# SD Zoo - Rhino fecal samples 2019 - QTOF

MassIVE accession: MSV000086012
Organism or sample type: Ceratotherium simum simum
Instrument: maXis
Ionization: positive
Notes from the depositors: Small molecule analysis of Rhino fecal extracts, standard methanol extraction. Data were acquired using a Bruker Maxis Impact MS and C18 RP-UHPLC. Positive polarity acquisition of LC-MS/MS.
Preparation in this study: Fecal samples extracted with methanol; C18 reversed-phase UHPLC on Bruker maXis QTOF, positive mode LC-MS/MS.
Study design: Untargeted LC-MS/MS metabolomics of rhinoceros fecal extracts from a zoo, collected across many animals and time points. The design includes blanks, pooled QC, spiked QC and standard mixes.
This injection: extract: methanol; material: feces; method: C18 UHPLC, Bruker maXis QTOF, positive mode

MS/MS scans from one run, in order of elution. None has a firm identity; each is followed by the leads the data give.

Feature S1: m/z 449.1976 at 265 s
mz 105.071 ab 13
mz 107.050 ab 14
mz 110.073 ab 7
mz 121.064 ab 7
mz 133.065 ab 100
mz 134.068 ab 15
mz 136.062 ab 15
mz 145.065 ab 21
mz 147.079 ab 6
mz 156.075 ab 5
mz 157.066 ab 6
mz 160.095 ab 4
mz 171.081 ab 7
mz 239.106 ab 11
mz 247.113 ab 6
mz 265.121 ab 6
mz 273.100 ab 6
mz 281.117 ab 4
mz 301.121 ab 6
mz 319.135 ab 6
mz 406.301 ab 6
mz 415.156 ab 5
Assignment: Likely formula C27H28O6 ([M+H]+, ion C27H29O6+).
Peak formulas, by exact mass: 105.071 = C8H9+; 107.050 = C7H7O+; 133.065 = C9H9O+; 145.065 = C10H9O+; 157.066 = C11H9O+; 171.081 = C12H11O+; 239.106 = C16H15O2+; 247.113 = C18H15O+; 281.117 = C18H17O3+ (C9H12O3 lost); 301.121 = C21H17O2+ (C6H12O4 lost); 319.135 = C21H19O3+ (C6H10O3 lost); 415.156 = C26H23O5+ (CH6O lost)

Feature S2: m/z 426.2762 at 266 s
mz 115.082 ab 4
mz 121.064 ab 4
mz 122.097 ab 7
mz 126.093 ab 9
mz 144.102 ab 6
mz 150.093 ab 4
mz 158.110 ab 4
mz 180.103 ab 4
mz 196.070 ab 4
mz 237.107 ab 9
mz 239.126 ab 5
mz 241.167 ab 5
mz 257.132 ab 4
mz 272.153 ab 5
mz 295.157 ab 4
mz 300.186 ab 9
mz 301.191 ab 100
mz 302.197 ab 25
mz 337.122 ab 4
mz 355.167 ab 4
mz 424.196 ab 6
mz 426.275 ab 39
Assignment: Fragments with one fitting formula: 126.093 C7H12NO+, 122.097 C8H12N+.

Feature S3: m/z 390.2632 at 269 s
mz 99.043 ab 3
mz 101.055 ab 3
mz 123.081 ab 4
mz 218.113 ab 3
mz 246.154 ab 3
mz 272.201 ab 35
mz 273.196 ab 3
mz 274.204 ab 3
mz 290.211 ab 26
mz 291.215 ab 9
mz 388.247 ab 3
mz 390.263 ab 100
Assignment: Likely formula C23H35NO4 ([M+H]+, ion C23H36NO4+).
Peak formulas, by exact mass: 123.081 = C8H11O+; 272.201 = C18H26NO+ (C5H10O3 lost); 290.211 = C18H28NO2+ (C5H8O2 lost); 390.263 = C23H36NO4+ precursor

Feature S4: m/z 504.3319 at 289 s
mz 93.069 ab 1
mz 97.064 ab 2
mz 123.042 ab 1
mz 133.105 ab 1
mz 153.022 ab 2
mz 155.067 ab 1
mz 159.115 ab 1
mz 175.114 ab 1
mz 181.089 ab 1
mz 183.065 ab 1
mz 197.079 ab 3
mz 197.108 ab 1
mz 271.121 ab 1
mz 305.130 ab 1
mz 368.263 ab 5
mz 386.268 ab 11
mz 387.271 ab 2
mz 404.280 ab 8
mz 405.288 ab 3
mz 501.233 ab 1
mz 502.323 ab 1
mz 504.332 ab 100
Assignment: Tentative composition C29H46NO6+.
Peak formulas, by exact mass: 93.069 = C7H9+; 183.065 = C9H11O4+; 368.263 = C24H34NO2+ (C5H12O4 lost); 404.280 = C24H38NO4+ (C5H8O2 lost); 504.332 = C29H46NO6+ precursor

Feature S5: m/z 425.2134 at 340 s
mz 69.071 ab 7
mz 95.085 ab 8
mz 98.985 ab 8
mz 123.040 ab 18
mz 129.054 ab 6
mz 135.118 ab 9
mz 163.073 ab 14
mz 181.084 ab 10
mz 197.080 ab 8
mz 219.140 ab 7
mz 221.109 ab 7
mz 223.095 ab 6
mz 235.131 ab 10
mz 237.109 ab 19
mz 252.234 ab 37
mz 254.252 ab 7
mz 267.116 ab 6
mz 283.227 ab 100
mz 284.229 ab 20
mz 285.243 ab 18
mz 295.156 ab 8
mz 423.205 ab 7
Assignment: Fragments with one fitting formula: 135.118 C10H15+, 69.071 C5H9+.

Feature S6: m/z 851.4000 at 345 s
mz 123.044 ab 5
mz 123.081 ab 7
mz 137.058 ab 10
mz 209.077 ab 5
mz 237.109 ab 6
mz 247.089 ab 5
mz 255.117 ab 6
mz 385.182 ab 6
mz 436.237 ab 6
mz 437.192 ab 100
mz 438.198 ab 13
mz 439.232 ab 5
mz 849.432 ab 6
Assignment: Tentative composition C48H60NaO12+. This scan alone may not settle the call.
Peak formulas, by exact mass: 123.081 = C8H11O+

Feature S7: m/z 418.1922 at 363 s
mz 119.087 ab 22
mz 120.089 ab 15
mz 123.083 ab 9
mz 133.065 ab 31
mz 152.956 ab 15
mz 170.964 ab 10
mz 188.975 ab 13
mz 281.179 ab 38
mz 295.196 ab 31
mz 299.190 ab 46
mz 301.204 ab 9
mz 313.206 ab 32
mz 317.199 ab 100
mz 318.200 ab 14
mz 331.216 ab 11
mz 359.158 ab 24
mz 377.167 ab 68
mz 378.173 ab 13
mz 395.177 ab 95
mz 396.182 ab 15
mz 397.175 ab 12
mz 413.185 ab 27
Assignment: Fragments with one fitting formula: 119.087 C9H11+.

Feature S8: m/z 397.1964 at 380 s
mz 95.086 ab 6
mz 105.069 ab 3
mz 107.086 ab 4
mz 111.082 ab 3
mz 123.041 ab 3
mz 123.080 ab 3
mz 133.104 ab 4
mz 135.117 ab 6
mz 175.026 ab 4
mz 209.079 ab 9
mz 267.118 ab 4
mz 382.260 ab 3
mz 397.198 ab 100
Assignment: Likely formula C20H26F6O ([M+H]+, ion C20H27F6O+).
Ranked candidates for C20H26F6O [M+H]+: C=CC1CC(CCC23CC4CC(CC(C4)C2)C3)OC1(C(F)(F)F)C(F)(F)F 0.44; other 0.56
Peak formulas, by exact mass: 95.086 = C7H11+; 111.082 = C7H11O+; 123.080 = C8H11O+; 133.104 = C7H14FO+; 135.117 = C10H15+; 397.198 = C20H27F6O+ precursor
